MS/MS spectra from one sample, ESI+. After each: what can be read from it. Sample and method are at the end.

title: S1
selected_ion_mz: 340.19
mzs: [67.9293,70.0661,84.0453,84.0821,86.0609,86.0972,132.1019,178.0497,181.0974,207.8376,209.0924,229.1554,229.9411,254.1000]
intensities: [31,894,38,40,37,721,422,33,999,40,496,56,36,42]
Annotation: Fragments with one fitting formula: 86.0972 C5H12N+, 70.0661 C4H8N+. Possible markers: 86.0972 (leucine or isoleucine immonium), 70.0661 (proline immonium). Formula: undetermined. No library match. Elutes at 16.5 min.

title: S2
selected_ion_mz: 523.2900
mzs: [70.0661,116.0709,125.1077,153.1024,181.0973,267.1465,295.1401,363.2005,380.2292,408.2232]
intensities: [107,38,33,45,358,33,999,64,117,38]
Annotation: Fragments with one fitting formula: 70.0661 C4H8N+. Formula: undetermined. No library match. Elutes at 16.5 min.

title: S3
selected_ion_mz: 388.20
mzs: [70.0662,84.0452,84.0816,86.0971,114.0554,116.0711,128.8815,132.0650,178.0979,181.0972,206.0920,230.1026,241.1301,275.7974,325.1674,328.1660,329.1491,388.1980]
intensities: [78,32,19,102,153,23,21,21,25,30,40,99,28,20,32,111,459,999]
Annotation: Fragments with one fitting formula: 114.0554 C5H8NO2+, 86.0971 C5H12N+, 84.0452 C4H6NO+, 70.0662 C4H8N+. Possible markers: 86.0971 (leucine or isoleucine immonium), 70.0662 (proline immonium). Formula: undetermined. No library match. Elutes at 16.5 min.

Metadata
Organism or sample type: Streptomyces coelicolor
MS platform: Diones UltiMate 3000
Preparation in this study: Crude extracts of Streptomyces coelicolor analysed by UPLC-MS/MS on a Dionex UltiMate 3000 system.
Dataset: Streptomyces data August 2019
MassIVE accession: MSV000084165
